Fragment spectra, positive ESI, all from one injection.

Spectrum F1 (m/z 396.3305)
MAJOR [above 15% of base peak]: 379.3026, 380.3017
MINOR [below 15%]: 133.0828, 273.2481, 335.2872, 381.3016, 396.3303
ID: Mass differences fit NH3 to 379.3026. Candidate ion formulas, none certain: C24H46NOS+ (score 0.09, explains 34%). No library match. Elutes at 23.7 min.

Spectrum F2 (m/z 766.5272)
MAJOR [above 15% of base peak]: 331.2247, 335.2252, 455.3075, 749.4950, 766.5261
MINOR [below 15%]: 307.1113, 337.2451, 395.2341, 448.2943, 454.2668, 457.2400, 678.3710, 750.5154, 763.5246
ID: Mass differences fit NH3 to 749.4950. No formula scored well. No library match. Elutes at 22.9 min.

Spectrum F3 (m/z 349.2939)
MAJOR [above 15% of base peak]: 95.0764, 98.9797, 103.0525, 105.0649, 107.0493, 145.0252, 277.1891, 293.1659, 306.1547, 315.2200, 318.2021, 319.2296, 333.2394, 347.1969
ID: Small ions: 107.0493 C7H7O+, 105.0649 C3H9N2O2+. No formula scored well. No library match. Elutes at 23.6 min.

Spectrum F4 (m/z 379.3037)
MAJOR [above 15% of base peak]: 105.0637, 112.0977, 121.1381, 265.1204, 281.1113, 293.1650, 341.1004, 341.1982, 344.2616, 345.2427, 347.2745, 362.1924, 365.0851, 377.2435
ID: Mass differences fit CH4O to 347.2745. No formula scored well. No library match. Elutes at 23.7 min.

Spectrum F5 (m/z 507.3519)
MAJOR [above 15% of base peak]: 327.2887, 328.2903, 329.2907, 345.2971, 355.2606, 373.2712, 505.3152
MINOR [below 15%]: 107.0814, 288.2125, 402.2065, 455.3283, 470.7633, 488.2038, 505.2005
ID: Mass differences fit C6H10O5 to 345.2971. No formula scored well. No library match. Elutes at 24.1 min.

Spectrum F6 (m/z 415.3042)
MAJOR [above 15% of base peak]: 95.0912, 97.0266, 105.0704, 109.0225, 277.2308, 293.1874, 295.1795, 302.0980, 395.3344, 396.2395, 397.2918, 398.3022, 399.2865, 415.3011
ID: Mass differences fit H2O to 397.2918. No formula scored well. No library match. Elutes at 23.1 min.

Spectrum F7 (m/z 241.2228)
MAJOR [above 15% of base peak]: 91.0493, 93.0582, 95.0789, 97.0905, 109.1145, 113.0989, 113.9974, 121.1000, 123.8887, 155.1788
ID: No formula scored well. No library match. Elutes at 24.0 min.

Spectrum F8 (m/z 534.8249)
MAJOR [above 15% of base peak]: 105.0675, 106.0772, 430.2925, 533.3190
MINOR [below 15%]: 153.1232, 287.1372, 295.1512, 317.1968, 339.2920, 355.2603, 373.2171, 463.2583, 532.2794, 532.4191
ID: No formula scored well. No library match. Elutes at 23.3 min.

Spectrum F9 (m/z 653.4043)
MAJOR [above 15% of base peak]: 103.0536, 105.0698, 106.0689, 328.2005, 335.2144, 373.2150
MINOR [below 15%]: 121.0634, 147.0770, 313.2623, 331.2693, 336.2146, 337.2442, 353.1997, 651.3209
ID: Small ions: 105.0698 C8H9+, 103.0536 C8H7+. No formula scored well. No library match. Elutes at 22.9 min.

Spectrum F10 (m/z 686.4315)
MAJOR [above 15% of base peak]: 327.2879 [C20H39O3+], 345.2987 [C20H41O4+], 346.3006
MINOR [below 15%]: 109.0978, 325.1114 [C12H21O10+], 328.2925
ID: Tentative composition C32H64NO14+. Elutes at 24.0 min.

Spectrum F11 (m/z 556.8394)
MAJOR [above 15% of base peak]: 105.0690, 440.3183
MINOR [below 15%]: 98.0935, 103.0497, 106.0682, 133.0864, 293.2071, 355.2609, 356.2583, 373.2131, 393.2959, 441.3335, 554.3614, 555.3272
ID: Small ions: 105.0690 C8H9+, 103.0497 C3H7N2O2+. No formula scored well. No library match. Elutes at 23.5 min.

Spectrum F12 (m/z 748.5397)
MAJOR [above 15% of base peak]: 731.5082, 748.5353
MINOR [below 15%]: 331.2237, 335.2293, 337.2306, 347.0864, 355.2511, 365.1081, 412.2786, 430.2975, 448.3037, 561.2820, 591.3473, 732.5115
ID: Mass differences fit NH3 to 731.5082. No formula scored well. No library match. Elutes at 22.9 min.

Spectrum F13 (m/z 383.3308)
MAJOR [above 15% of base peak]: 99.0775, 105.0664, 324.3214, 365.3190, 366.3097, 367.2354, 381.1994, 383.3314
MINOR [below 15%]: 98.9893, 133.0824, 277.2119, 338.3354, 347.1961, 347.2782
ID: Tentative composition C27H43O+. Elutes at 23.0 min.

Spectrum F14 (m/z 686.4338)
MAJOR [above 15% of base peak]: 327.2874 [C20H39O3+], 345.2962, 397.2917, 415.3027 [C23H43O6+], 416.3056
MINOR [below 15%]: 95.0808, 97.0246, 109.0270 [C6H5O2+], 109.0997 [C8H13+], 328.2896, 346.3024, 398.2967
ID: Tentative composition C32H64NO14+. Elutes at 23.1 min.

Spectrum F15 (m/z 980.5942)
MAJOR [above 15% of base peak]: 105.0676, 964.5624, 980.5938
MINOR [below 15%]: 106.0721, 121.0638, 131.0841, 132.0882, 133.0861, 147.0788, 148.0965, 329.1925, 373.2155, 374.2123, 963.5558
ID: Small ions: 148.0965 C6H14NO3+, 133.0861 C6H13O3+. Possible markers: 133.0861 (polyethylene glycol unit). No formula scored well. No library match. Elutes at 23.5 min.

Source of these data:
Organism or sample type: Microbacteriaceae
MS platform: micrOTOF-Q II
Study design: Marine bacteria isolates were grown in A1 liquid medium and extracted with ethyl acetate for molecular networking. Isolates are annotated with insecticidal and cytotoxic activity and origin.
Run details: setting: marine, Antarctica; material: bacterial culture extract; extract: ethyl acetate; medium: A1 liquid medium; insecticidal activity class: C; method: C18 reverse phase, ESI positive, micrOTOF-Q II
Study: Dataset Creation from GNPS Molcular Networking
Keywords: Marine, Bacteria
